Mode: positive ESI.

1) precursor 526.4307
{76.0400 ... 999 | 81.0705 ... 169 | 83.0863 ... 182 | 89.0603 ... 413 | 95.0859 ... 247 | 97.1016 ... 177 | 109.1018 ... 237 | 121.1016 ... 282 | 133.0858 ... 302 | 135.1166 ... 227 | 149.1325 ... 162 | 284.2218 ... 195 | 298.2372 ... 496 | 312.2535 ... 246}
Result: Composition C27H60NO8+; not identified further. Likely class: Organooxygen compounds. A better scan would help confirm this. Retention time: 11.1 min.
Annotated peaks: 81.0705: C6H9+; 83.0863: C6H11+; 95.0859: C7H11+; 97.1016: C7H13+; 109.1018: C8H13+; 121.1016: C9H13+; 135.1166: C10H15+; 149.1325: C11H17+

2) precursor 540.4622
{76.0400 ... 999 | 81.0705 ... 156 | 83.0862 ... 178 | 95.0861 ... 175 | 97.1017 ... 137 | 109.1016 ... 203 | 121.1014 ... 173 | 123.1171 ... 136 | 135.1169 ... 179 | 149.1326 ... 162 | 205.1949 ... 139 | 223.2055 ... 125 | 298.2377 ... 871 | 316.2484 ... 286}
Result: Tentatively CC(C)CCCCCCCCCCCC(=O)OC(CCCCCCCCCC(C)C)CC(=O)NCC(=O)O or a related isomer (C32H61NO5, [M+H]+). Likely class: Carboxylic acids and derivatives. Retention time: 11.5 min.
Annotated peaks: 76.0400: C2H6NO2+; 81.0705: C6H9+; 83.0862: C6H11+; 95.0861: C7H11+; 97.1017: C7H13+; 109.1016: C8H13+; 121.1014: C9H13+; 123.1171: C9H15+; 135.1169: C10H15+; 149.1326: C11H17+; 205.1949: C15H25+; 223.2055: C15H27O+; 298.2377: C17H32NO3+; 316.2484: C17H34NO4+
Candidates for C32H61NO5 [M+H]+, with the chance of each: 0.36 CC(C)CCCCCCCCCCCC(=O)OC(CCCCCCCCCC(C)C)CC(=O)NCC(=O)O; 0.06 2-(8-pentadecanoyloxypentadecanoylamino)acetic acid, CCCCCCCCCCCCCCC(=O)OC(CCCCCCC)CCCCCCC(=O)NCC(=O)O; 0.04 CC(C)CCCCCCCCCCC(=O)OC(CCCCCCCCCCC(C)C)CC(=O)NCC(=O)O; 0.54 something else

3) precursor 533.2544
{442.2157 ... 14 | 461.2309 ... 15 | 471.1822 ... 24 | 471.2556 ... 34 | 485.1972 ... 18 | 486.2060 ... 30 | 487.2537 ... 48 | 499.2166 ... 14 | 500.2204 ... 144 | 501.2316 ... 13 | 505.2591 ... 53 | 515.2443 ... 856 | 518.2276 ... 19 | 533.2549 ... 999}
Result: Ion C33H33N4O3+, likely [M+H]+ of C33H32N4O3; structure open. Likely class: Tetrapyrroles and derivatives. Retention time: 11.4 min.
Annotated peaks: 471.2556: C32H31N4+ (CH2O3 lost); 515.2443: C33H31N4O2+ (H2O lost); 533.2549: C33H33N4O3+ precursor

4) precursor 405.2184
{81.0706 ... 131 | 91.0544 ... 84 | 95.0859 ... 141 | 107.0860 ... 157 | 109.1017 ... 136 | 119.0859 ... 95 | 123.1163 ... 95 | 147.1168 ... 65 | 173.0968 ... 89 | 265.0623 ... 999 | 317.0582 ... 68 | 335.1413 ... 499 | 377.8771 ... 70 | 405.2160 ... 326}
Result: Ion C23H34O4P+, likely [M+H]+ of C23H33O4P; structure open. Likely class: Organic phosphoric acids and derivatives. Retention time: 11.2 min.
Annotated peaks: 81.0706: C6H9+; 91.0544: C7H7+; 95.0859: C7H11+; 107.0860: C8H11+; 109.1017: C8H13+; 119.0859: C9H11+; 123.1163: C9H15+; 147.1168: C11H15+; 265.0623: C13H14O4P+ (C10H20 lost); 335.1413: C18H24O4P+ (C5H10 lost); 405.2160: C23H34O4P+ precursor
Candidates for C23H33O4P [M+H]+, with the chance of each: 0.18 CCC(C)(C)c1ccc(OP(=O)(OC)Oc2ccc(C(C)(C)CC)cc2)cc1 (in silico); 0.82 something else

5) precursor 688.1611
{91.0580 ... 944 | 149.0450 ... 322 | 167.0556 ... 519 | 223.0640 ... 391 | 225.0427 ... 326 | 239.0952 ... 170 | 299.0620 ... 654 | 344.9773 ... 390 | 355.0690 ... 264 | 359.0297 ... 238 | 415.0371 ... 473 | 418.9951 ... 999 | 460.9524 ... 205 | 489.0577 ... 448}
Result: Reads as siloxane background ion. Retention time: 11.8 min.

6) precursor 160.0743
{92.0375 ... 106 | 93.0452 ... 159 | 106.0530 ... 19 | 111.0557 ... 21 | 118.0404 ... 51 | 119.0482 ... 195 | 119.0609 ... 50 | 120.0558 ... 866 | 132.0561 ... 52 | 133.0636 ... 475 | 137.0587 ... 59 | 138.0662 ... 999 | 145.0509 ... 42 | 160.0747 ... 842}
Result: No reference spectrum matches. No formula scored well. Neutral losses: HCN to 133.0636. Small ions: 132.0561 C7H6N3+, 120.0558 C6H6N3+, 118.0404 C6H4N3+, 93.0452 C5H5N2+. Retention time: 11.6 min.

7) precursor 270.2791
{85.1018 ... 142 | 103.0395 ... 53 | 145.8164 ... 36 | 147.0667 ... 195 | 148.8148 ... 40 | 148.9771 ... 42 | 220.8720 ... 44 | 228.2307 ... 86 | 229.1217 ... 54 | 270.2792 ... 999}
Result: Ion formula probably C17H36NO+. Retention time: 11.1 min.

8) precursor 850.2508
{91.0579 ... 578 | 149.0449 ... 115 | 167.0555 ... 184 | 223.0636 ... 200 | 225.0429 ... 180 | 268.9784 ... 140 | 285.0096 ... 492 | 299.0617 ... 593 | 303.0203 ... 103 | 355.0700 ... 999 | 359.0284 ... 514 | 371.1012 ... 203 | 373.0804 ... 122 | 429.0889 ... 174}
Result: Reads as siloxane background ion. Retention time: 11.4 min.

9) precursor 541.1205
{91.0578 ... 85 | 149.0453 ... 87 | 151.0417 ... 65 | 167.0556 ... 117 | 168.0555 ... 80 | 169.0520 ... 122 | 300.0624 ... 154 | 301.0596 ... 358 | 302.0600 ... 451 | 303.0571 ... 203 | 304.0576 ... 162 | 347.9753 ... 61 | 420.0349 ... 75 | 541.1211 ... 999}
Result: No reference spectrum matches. No formula scored well. Small ions: 149.0453 C5H9O5+. Retention time: 11.8 min.

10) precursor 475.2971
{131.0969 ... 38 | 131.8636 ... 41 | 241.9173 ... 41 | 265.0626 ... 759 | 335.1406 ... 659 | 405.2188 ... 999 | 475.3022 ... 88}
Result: Ion formula probably C28H44O4P+. Retention time: 11.8 min.

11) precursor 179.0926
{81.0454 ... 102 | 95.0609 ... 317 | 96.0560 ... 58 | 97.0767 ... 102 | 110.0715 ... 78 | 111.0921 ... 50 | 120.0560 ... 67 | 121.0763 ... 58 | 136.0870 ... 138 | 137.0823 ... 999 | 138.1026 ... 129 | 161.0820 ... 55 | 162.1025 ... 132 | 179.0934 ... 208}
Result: Ion C8H11N4O+, likely [M+H]+ of C8H10N4O; structure open. Retention time: 11.6 min.
Annotated peaks: 81.0454: C4H5N2+ (C4H6N2O lost); 95.0609: C5H7N2+ (C3H4N2O lost); 96.0560: C4H6N3+ (C4H5NO lost); 97.0767: C5H9N2+ (C3H2N2O lost); 110.0715: C5H8N3+ (C3H3NO lost); 111.0921: C6H11N2+ (C2N2O lost); 120.0560: C6H6N3+ (C2H5NO lost); 121.0763: C7H9N2+ (CH2N2O lost); 136.0870: C7H10N3+ (HNCO lost); 137.0823: C6H9N4+ (C2H2O lost); 161.0820: C8H9N4+ (H2O lost); 179.0934: C8H11N4O+ precursor
Candidates for C8H10N4O [M+H]+, with the chance of each: 0.11 CC(=O)Nc1c(C#N)c(C)nn1C (in silico); 0.89 something else

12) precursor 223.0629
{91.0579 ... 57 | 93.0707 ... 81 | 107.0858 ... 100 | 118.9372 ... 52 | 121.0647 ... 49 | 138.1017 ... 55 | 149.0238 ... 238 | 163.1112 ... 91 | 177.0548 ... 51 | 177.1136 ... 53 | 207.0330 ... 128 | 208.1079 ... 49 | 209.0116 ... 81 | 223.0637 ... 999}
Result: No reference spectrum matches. No formula scored well. Small ions: 107.0858 C8H11+, 93.0707 C7H9+. Retention time: 11.1 min.

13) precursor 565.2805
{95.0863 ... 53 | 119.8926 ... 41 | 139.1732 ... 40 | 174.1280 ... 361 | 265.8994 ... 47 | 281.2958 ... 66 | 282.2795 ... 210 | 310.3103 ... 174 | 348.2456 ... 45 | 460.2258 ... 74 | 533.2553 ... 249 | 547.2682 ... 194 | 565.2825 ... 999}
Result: Ion C34H37N4O4+, likely [M+H]+ of C34H36N4O4; structure open. Likely class: Tetrapyrroles and derivatives. A better scan would help confirm this. Retention time: 11.5 min.
Annotated peaks: 95.0863: C7H11+; 174.1280: C12H16N+; 460.2258: C27H30N3O4+ (C7H7N lost); 533.2553: C33H33N4O3+ (CH4O lost); 565.2825: C34H37N4O4+ precursor
Candidates for C34H36N4O4 [M+H]+, with the chance of each: 0.13 C=Cc1c(C)c2cc3nc(c4c5nc(cc6[nH]c(cc1[nH]2)c(C)c6CC)C(C)=C5COC4=O)C(CCC(=O)OC)C3C; 0.05 C=Cc1c2[nH]c(c1C)C=C1NC(=C3c4[nH]c(c(C)c4C(=O)C3C(=O)OC)C=c3[nH]c(c(C=O)c3CC)=C2)C(CC)C1C; 0.05 C=Cc1c2[nH]c(c1C)C=C1NC(=C3c4[nH]c(c(C)c4C(=O)C3C=O)C=c3[nH]c(c(C)c3CC)=C2)C(CCC(=O)O)C1C; 0.77 something else

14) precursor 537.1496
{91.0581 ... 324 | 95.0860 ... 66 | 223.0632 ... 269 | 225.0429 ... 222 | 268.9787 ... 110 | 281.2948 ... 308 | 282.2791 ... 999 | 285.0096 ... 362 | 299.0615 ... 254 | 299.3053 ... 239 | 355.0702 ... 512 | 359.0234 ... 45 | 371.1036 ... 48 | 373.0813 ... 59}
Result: Reads as siloxane background ion. Retention time: 11.2 min.

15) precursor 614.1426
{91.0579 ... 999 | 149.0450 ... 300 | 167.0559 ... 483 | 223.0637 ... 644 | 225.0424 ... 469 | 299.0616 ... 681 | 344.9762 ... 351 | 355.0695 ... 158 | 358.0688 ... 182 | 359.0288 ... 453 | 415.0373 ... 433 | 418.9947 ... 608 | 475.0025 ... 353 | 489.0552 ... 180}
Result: Reads as siloxane background ion. Retention time: 11.5 min.

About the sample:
Source given for the study: environmental samples
MS platform: Q Exactive
Study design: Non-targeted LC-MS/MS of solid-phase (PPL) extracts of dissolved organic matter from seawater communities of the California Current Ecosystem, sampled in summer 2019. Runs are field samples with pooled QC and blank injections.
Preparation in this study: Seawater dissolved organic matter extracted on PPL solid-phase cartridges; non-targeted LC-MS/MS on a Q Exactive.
This injection: setting: California Current Ecosystem, summer 2019; material: seawater dissolved organic matter, PPL extract; extract: PPL solid-phase extraction
Title: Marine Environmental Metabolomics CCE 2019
